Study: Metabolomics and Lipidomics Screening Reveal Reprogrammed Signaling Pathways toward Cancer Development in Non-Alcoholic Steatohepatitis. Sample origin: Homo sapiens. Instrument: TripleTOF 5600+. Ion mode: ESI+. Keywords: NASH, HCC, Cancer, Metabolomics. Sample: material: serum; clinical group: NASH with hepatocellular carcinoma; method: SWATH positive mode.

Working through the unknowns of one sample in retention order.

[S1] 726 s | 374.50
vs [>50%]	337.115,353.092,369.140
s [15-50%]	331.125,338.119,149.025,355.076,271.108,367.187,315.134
Reads as siloxane background ion. A better scan would help confirm this.

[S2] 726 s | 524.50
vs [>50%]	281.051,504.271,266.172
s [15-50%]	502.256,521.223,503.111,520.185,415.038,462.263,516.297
Reads as siloxane background ion. A better scan would help confirm this.

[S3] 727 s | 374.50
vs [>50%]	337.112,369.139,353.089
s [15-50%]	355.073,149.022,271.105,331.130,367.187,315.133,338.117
Reads as siloxane background ion. A better scan would help confirm this.

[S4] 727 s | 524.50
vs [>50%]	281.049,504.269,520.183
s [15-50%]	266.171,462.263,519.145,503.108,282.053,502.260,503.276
Reads as siloxane background ion. A better scan would help confirm this.

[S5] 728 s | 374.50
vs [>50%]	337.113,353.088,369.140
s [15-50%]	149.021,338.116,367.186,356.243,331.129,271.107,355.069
Reads as siloxane background ion. A better scan would help confirm this.

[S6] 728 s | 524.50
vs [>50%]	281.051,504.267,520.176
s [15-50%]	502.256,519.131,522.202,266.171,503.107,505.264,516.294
Reads as siloxane background ion. A better scan would help confirm this.

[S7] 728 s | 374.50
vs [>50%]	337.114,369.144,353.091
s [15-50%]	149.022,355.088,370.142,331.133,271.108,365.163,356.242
Reads as siloxane background ion. A better scan would help confirm this.

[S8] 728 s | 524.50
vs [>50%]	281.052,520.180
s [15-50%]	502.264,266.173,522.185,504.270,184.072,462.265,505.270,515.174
Reads as siloxane background ion. A better scan would help confirm this.

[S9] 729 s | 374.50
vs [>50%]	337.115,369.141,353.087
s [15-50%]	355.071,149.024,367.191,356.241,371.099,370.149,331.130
Reads as siloxane background ion. A better scan would help confirm this.

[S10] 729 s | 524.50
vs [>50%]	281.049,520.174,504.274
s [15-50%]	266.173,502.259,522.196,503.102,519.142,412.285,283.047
Reads as siloxane background ion. A better scan would help confirm this.

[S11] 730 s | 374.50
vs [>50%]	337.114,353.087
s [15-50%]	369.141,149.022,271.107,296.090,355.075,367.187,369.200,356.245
Reads as siloxane background ion. A better scan would help confirm this.

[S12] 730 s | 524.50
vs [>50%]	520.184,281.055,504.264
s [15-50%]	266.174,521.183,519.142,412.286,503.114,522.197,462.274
Reads as siloxane background ion. A better scan would help confirm this.

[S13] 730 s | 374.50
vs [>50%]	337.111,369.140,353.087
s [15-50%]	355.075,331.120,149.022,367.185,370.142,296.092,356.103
Reads as siloxane background ion. A better scan would help confirm this.

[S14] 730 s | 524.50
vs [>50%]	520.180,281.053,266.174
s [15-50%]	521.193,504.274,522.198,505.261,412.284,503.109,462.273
Reads as siloxane background ion. A better scan would help confirm this.

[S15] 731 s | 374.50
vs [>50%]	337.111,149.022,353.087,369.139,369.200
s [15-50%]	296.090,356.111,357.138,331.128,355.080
Reads as siloxane background ion. A better scan would help confirm this.

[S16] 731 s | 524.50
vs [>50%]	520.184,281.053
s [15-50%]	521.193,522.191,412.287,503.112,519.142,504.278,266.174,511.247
Reads as siloxane background ion. A better scan would help confirm this.

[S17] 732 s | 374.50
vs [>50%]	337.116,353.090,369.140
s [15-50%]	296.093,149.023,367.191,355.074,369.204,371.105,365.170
Reads as siloxane background ion. A better scan would help confirm this.

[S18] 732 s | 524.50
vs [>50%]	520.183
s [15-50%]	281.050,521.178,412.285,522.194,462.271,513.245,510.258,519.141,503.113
Reads as siloxane background ion. A better scan would help confirm this.

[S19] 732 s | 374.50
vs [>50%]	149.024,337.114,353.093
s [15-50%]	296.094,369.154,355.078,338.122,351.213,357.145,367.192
Reads as siloxane background ion. A better scan would help confirm this.

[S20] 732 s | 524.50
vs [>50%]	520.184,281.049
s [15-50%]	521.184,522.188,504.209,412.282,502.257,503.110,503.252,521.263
Reads as siloxane background ion. A better scan would help confirm this.

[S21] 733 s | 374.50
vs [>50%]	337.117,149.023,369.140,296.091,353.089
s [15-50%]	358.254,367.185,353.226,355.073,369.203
Reads as siloxane background ion. A better scan would help confirm this.

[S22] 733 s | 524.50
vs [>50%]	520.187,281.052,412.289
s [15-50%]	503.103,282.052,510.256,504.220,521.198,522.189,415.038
Reads as siloxane background ion. A better scan would help confirm this.

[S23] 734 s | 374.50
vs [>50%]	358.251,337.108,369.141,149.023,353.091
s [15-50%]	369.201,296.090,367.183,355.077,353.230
Reads as siloxane background ion. A better scan would help confirm this.

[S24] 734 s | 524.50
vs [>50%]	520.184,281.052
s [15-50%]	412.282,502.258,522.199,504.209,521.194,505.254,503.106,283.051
Reads as siloxane background ion. A better scan would help confirm this.

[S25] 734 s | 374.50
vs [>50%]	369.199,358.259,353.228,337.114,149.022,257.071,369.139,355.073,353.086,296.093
Reads as siloxane background ion. A better scan would help confirm this.

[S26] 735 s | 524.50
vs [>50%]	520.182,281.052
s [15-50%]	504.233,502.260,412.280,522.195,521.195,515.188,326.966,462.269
Reads as siloxane background ion. A better scan would help confirm this.

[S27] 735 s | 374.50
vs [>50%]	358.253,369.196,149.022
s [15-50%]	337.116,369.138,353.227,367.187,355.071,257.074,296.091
Reads as siloxane background ion. A better scan would help confirm this.

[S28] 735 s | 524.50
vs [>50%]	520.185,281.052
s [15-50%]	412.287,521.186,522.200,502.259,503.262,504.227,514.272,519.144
Reads as siloxane background ion. A better scan would help confirm this.

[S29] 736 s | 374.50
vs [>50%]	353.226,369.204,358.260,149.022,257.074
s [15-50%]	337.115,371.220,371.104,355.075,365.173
Reads as siloxane background ion. A better scan would help confirm this.

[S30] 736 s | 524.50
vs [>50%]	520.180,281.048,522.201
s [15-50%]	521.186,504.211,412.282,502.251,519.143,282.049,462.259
Reads as siloxane background ion. A better scan would help confirm this.

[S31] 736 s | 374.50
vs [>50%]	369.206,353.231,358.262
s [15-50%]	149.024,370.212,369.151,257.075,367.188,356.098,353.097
Reads as siloxane background ion. A better scan would help confirm this.

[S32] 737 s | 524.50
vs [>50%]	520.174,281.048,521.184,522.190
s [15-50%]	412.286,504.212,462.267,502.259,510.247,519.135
Reads as siloxane background ion. A better scan would help confirm this.

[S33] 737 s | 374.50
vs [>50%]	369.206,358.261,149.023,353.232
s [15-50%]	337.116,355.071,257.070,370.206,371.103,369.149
Reads as siloxane background ion. A better scan would help confirm this.

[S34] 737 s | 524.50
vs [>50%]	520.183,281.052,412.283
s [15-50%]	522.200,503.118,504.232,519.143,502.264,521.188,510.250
Reads as siloxane background ion. A better scan would help confirm this.
